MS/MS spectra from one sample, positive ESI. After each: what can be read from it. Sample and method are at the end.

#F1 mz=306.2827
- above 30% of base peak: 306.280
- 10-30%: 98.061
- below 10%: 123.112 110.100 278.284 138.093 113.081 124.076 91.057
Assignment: Ion formula probably C20H36NO+. This scan alone may not settle the call. tR 709 s.

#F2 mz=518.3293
- above 30% of base peak: 184.075 [C5H15NO4P+]
- below 10%: 515.338 516.332 449.255 516.365 185.082 [C9H13O4+] 203.184 135.114 461.216 125.008 100.051 516.299 167.115 86.098
Assignment: A weak lead: LPC 18:3, C26H48NO7P, [M+H]+. Another ion of the same compound would help confirm this. tR 349 s.

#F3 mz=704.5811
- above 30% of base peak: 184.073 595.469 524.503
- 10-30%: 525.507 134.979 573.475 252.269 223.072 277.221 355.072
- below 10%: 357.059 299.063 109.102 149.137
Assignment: By mass alone: 109.102 C8H13+. tR 871 s.

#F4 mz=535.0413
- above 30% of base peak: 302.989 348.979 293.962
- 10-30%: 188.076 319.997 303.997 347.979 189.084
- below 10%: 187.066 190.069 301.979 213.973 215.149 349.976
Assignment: Formula candidates: C14H21N2O16P2+ 0.60. Top candidate: [M+H]+ of C14H20N2O16P2. tR 186 s.

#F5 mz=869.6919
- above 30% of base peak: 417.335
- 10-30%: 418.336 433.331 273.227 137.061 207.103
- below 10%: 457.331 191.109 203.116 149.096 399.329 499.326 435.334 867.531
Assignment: Ion formula probably C54H93O8+. Another ion of the same compound would help confirm this. tR 526 s.

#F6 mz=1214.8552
- above 30% of base peak: 274.094 204.090 [C11H12N2O2+•] 155.071 [C8H11O3+] 292.105 186.078 [C9H8N5+]
- 10-30%: 167.034 [C8H7O4+] 197.045 [C9H9O5+] 217.078 143.073 [C10H9N+•] 256.079 275.100 288.125 173.079 189.086
Assignment: Ion formula probably C63H112N11O12+. tR 255 s.
Chance of each structure for C63H111N11O12 [M+H]+: Voclosporin, C=CC=CCC(C)C(O)C1C(=O)NC(CC)C(=O)N(C)CC(=O)N(C)C(CC(C)C)C(=O)NC(C(C)C)C(=O)N(C)C(CC(C)C)C(=O)NC(C)C(=O)NC(C)C(=O)N(C)C(CC(C)C)C(=O)N(C)C(CC(C)C)C(=O)N(C)C(C(C)C)C(=O)N1C, p=0.10 | none of these, p=0.90

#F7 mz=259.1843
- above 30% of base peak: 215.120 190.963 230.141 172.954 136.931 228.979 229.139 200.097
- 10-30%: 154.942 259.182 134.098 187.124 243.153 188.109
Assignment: No confident match or formula. tR 380 s.

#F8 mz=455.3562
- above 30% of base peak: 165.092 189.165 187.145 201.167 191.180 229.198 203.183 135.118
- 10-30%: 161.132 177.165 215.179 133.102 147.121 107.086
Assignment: Composition C30H47O3+; not identified further. tR 341 s.

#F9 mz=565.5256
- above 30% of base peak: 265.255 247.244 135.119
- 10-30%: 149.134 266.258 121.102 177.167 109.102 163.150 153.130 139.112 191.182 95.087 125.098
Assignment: By mass alone: 121.102 C9H13+, 109.102 C8H13+. tR 715 s.

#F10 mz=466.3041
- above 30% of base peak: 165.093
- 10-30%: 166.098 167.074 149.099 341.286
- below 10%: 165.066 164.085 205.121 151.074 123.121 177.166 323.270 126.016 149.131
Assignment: Ion formula probably C26H44NO4S+. This scan alone may not settle the call. tR 585 s.

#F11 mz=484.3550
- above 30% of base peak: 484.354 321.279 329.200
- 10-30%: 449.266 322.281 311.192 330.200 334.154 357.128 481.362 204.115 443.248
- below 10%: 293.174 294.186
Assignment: No confident match or formula. tR 580 s.

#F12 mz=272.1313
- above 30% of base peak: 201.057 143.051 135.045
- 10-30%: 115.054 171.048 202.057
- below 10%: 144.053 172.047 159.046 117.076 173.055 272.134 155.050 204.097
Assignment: Ion formula probably C16H18NO3+. This scan alone may not settle the call. tR 271 s.

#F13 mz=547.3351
- above 30% of base peak: 255.186 [C17H23N2+] 422.241 255.154 300.186 [C18H24N2O2+•]
- 10-30%: 547.333 [C32H43N4O4+ (precursor)] 436.203 423.249 545.349 112.077 [C6H10NO+] 299.173 [C13H23N4O4+] 256.189
- below 10%: 494.010 314.171 424.260 [C25H34N3O3+ (C7H9NO lost)]
Assignment: Ion formula probably C32H43N4O4+. This scan alone may not settle the call. tR 237 s.

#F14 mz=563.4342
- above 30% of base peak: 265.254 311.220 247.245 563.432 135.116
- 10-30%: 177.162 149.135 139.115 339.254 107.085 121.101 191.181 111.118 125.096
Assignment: By mass alone: 121.101 C9H13+, 111.118 C8H15+. tR 726 s.

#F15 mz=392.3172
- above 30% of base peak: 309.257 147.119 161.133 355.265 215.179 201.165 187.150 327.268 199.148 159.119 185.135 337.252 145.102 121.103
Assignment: By mass alone: 161.133 C12H17+, 145.102 C11H13+. tR 309 s.

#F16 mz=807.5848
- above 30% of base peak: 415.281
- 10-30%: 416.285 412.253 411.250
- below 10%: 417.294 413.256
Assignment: Ion formula probably C48H80NaO8+. Another ion of the same compound would help confirm this. tR 323 s.

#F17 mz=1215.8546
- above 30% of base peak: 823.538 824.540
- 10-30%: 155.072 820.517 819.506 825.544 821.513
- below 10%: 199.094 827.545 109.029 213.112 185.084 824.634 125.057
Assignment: By mass alone: 155.072 C8H11O3+, 109.029 C6H5O2+. tR 324 s.

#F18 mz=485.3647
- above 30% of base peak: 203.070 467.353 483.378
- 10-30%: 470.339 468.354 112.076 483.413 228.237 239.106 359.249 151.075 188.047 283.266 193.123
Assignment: Precursor loses H2O to 467.353. By mass alone: 112.076 C6H10NO+. tR 790 s.

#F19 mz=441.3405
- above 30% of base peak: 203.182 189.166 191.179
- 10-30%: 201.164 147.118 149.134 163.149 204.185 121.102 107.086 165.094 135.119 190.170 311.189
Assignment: By mass alone: 163.149 C12H19+, 149.134 C11H17+, 147.118 C11H15+, 121.102 C9H13+, 107.086 C8H11+. tR 618 s.

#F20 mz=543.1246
- above 30% of base peak: 421.170 439.177 [C26H23N4O3+ (H2Cl2O2 lost)] 190.963 [C2H5Cl2N2O4+] 228.978 [C5H7Cl2N2O4+] 540.003
- 10-30%: 215.998 422.163 [C24H25ClN3O2+ (C2ClNO3 lost)] 172.951 403.157 93.073 136.928 365.139 415.985 [C18H8Cl2N3O5+ (C8H17N lost)] 477.979
Assignment: Ion formula probably C26H25Cl2N4O5+. tR 346 s.

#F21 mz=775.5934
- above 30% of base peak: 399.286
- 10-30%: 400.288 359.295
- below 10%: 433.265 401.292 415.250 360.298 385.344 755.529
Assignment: Composition C48H80NaO6+; not identified further. Another ion of the same compound would help confirm this. tR 488 s.

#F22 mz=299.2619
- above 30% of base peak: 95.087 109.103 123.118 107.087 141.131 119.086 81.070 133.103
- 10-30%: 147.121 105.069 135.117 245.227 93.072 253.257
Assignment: By mass alone: 81.070 C6H9+. tR 542 s.

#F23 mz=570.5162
- above 30% of base peak: 264.270 [C18H34N+]
- 10-30%: 265.271 252.271 238.259 282.279 [C18H36NO+] 492.482 [C32H62NO2+ (C2H6O3 lost)]
- below 10%: 510.485 283.287 135.116 253.268 256.270 155.067 285.947 511.500
Assignment: Composition C34H68NO5+; not identified further. This scan alone may not settle the call. tR 969 s.

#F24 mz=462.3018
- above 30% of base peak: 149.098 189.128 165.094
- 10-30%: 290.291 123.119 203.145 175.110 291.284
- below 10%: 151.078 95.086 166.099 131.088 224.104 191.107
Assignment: By mass alone: 95.086 C7H11+. tR 415 s.

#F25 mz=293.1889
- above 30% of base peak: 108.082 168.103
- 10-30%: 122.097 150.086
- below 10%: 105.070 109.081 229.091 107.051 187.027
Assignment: Formula candidates: C16H25N2O3+ 0.80. Top candidate: [M+H]+ of C16H24N2O3. Under C16H25N2O3+: assigned ions: 168.103 C9H14NO2+, 122.097 C8H12N+, 108.082 C7H10N+, 105.070 C8H9+. tR 186 s.

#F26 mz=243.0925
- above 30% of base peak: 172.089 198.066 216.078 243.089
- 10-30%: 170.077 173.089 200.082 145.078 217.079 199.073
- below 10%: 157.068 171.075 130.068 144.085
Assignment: Ion formula probably C11H16ClN2O2+. This scan alone may not settle the call. tR 110 s.

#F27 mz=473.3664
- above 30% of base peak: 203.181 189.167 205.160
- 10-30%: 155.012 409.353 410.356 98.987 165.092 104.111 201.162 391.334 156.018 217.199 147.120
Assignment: Composition C30H49O4+; not identified further. tR 457 s.

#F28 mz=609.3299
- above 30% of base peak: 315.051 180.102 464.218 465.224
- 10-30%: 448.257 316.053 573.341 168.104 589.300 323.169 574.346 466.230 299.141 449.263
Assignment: Not annotated. tR 228 s.

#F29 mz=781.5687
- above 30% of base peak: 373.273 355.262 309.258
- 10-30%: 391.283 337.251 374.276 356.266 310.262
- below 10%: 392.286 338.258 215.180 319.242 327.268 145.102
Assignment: Composition C48H77O8+; not identified further. Another ion of the same compound would help confirm this. tR 329 s.

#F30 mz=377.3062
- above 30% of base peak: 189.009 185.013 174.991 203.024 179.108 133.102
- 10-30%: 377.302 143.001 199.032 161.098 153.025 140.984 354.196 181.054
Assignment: By mass alone: 133.102 C10H13+. tR 717 s.

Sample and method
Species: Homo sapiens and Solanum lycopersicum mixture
Acquired on: maXis
Study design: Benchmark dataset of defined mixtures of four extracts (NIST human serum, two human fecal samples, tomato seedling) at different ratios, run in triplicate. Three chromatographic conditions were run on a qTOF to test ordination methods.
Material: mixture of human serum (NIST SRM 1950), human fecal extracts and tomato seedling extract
Extract: 70/30 methanol/water, SPE Oasis HLB
Serum percent: 25
Title: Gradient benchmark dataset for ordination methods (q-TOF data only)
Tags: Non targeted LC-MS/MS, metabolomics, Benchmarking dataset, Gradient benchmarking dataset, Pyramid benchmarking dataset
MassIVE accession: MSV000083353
